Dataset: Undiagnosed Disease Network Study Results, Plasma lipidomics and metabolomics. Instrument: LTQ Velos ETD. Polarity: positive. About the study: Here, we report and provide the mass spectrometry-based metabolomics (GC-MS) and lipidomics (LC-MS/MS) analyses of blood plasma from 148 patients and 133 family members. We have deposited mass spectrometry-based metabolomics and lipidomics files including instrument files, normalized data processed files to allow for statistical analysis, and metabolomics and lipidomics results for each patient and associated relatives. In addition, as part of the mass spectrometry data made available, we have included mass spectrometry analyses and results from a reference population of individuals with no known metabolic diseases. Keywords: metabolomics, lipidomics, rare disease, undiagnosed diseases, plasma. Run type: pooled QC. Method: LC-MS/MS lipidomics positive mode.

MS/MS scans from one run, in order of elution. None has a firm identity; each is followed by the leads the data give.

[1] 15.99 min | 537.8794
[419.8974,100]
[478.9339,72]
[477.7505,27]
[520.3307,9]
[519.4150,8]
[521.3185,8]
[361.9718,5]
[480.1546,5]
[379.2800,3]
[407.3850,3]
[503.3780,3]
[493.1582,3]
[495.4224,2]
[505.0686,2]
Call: Likely inorganic or metal-containing ion.

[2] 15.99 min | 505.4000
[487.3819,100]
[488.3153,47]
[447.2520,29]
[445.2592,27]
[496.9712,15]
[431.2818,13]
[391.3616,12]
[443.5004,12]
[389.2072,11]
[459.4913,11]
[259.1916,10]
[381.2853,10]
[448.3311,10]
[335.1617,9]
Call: Best ion formula, uncertain: C30H53N2O4+. A better scan would help confirm this.

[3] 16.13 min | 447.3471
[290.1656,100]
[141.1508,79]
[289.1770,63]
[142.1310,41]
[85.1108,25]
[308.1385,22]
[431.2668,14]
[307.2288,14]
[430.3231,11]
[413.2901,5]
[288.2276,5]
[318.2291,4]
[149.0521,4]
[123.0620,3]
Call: Best ion formula, uncertain: C28H47O4+. A better scan would help confirm this. Some main peaks are unassigned, so the spectrum may be mixed.

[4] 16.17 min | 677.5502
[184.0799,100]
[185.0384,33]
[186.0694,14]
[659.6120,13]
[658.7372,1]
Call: Best ion formula, uncertain: C37H76N2O6P+. What was isolated is the M+2 isotope of that ion.

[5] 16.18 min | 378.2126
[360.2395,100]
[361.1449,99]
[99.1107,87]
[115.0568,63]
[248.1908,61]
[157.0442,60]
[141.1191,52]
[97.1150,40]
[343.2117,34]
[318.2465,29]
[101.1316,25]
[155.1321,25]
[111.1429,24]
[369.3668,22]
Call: Best ion formula, uncertain: C17H32NO8+. A better scan would help confirm this. Some main peaks are unassigned, so the spectrum may be mixed.

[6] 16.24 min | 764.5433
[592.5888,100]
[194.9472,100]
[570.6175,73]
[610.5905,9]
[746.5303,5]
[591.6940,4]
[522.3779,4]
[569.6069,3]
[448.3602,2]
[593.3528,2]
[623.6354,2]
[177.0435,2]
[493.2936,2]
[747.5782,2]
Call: Best ion formula, uncertain: C40H79NO10P+. A better scan would help confirm this. Some main peaks are unassigned, so the spectrum may be mixed.

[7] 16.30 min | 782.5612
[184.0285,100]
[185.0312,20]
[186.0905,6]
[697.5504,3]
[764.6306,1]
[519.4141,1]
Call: Best ion formula, uncertain: C44H79NO8P+. What was isolated is the M+2 isotope of that ion.

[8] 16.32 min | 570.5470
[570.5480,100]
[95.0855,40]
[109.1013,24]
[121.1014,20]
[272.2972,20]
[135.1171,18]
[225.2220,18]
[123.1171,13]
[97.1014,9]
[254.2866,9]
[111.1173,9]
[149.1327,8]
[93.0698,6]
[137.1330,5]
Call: Candidate ion formulas, none certain: C35H72NO4+ (80% of fragment height). Fragments with one fitting formula: 149.1327 C11H17+, 137.1330 C10H17+, 135.1171 C10H15+, 123.1171 C9H15+, 121.1014 C9H13+, 111.1173 C8H15+, 109.1013 C8H13+, 97.1014 C7H13+, 95.0855 C7H11+, 93.0698 C7H9+.

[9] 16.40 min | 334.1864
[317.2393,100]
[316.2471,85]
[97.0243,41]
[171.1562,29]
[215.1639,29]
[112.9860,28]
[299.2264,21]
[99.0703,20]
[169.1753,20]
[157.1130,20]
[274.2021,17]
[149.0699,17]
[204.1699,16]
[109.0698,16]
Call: Unassigned.

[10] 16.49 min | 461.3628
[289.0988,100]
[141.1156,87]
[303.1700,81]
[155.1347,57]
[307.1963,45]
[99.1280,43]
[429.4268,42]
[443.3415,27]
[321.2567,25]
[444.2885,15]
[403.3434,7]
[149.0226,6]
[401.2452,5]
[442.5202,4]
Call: Ion formula C29H49O4+; adduct and structure open. A better scan would help confirm this. Some main peaks are unassigned, so the spectrum may be mixed.

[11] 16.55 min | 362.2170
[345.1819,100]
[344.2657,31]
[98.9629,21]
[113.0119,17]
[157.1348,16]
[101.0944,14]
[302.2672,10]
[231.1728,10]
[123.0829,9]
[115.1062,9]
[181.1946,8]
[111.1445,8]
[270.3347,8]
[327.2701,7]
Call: Ion formula C17H32NO7+; adduct and structure open. A better scan would help confirm this.

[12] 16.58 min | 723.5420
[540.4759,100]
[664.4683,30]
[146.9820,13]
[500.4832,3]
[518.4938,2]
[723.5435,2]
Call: Tentatively the lipid SM 34:2;O2 (C39H77N2O6P, [M+Na]+).
Peaks: m/z 146.9820 C2H5NaO4P+; m/z 664.4683 C36H68NNaO6P+ (loss of C3H9N); m/z 723.5435 precursor

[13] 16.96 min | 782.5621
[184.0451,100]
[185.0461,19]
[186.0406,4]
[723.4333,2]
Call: Best ion formula, uncertain: C44H79NO8P+. What was isolated is the M+2 isotope of that ion.

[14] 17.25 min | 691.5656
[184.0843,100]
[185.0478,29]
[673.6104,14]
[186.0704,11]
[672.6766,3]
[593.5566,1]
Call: Likely inorganic or metal-containing ion. A better scan would help confirm this.

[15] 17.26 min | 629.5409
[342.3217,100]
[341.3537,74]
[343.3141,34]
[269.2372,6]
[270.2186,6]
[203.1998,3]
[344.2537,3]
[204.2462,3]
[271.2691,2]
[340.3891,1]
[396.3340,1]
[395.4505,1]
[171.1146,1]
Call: Best ion formula, uncertain: C41H71O4+. What was isolated is the M+2 isotope of that ion.

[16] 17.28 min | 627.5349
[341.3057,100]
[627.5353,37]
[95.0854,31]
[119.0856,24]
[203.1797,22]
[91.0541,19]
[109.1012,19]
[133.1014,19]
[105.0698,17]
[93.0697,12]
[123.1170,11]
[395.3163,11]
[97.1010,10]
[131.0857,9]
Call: Best ion formula, uncertain: C41H71O4+.
Peaks: m/z 91.0541 C7H7+; m/z 93.0697 C7H9+; m/z 95.0854 C7H11+; m/z 97.1010 C7H13+; m/z 105.0698 C8H9+; m/z 109.1012 C8H13+; m/z 119.0856 C9H11+; m/z 123.1170 C9H15+; m/z 131.0857 C10H11+; m/z 133.1014 C10H13+; m/z 203.1797 C15H23+; m/z 341.3057 C21H41O3+; m/z 395.3163 C24H43O4+; m/z 627.5353 precursor

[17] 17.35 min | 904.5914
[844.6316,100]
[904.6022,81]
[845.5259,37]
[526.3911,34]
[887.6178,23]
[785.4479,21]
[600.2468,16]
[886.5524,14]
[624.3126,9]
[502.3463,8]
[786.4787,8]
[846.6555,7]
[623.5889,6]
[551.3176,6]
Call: Best ion formula, uncertain: C47H87NO13P+. A better scan would help confirm this. Some main peaks are unassigned, so the spectrum may be mixed.

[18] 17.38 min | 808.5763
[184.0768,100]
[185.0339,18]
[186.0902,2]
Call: Probably PC 38:6, C46H80NO8P, as [M+H]+. What was isolated is the M+2 isotope of that ion.

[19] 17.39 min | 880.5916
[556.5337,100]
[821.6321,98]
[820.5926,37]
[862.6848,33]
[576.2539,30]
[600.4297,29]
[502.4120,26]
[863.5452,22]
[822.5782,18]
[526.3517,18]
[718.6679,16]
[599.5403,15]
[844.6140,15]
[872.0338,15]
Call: Best ion formula, uncertain: C45H87NO13P+.

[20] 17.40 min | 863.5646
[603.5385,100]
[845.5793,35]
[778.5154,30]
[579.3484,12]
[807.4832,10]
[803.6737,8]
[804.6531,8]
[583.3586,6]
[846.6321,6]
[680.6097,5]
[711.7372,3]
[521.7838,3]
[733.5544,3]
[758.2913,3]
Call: Best ion formula, uncertain: C45H84O13P+.

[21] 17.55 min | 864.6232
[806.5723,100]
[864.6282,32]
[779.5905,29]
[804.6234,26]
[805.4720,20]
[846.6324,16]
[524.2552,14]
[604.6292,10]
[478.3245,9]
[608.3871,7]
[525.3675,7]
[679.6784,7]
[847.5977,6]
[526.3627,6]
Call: Best ion formula, uncertain: C46H90NO11S+. A better scan would help confirm this. Some main peaks are unassigned, so the spectrum may be mixed.

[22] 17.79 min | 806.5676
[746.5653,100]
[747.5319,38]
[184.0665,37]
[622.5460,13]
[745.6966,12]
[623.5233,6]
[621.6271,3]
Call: Best ion formula, uncertain: C46H81NO8P+. A better scan would help confirm this.

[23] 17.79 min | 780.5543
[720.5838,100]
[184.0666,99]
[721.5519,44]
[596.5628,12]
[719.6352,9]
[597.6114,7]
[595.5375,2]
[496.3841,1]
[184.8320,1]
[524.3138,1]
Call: Best ion formula, uncertain: C44H79NO8P+. A better scan would help confirm this.

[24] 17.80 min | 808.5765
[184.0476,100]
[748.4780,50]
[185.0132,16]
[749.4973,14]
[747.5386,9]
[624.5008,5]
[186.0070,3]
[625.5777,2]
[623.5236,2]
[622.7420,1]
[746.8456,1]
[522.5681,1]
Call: Best ion formula, uncertain: C46H81NO8P+. What was isolated is the M+2 isotope of that ion.

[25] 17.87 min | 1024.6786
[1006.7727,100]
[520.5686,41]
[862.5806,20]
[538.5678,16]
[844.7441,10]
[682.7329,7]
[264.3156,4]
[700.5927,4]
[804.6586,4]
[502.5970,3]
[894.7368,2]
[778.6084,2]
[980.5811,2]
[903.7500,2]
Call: Best ion formula, uncertain: C52H98NO18+. A better scan would help confirm this. Some main peaks are unassigned, so the spectrum may be mixed.

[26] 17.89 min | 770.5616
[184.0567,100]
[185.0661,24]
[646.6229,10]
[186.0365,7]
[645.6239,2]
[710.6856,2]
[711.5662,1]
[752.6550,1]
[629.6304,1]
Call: Best ion formula, uncertain: C43H79NO8P+. What was isolated is the M+2 isotope of that ion.

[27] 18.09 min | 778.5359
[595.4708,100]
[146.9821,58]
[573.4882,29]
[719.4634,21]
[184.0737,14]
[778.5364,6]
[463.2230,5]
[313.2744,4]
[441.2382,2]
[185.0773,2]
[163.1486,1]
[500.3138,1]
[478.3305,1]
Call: Best ion formula, uncertain: C42H78NNaO8P+. Class: Glycerophospholipids.
Peaks: m/z 146.9821 C2H5NaO4P+; m/z 463.2230 C23H37NaO6P+; m/z 573.4882 C37H65O4+; m/z 719.4634 C39H69NaO8P+ (loss of C3H9N); m/z 778.5364 precursor

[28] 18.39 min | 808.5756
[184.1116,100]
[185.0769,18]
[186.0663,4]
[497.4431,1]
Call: Tentatively the lipid PC 38:6 (C46H80NO8P, [M+H]+). What was isolated is the M+2 isotope of that ion.

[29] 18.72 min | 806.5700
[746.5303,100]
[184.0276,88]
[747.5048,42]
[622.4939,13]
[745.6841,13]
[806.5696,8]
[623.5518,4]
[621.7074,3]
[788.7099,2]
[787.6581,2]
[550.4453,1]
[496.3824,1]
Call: Best ion formula, uncertain: C46H81NO8P+. A better scan would help confirm this.
